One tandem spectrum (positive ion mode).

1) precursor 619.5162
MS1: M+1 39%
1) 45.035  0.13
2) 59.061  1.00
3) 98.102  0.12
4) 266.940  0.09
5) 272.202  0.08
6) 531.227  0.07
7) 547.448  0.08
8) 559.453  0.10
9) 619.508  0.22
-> By mass alone: 59.061 C2H7N2+, 45.035 C2H5O+. Formula: undetermined. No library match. Eluted at 305 s. CE 20.

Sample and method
Organism listed for the study: Mesocricetus auratus
MS platform: Agilent 6545 QTOF
Sample: material: Brain; chromatography: Reversed phase; Agilent InfinityLab Poroshell 120 EC-C18 (100 x 3mm,2.7um)
Dataset: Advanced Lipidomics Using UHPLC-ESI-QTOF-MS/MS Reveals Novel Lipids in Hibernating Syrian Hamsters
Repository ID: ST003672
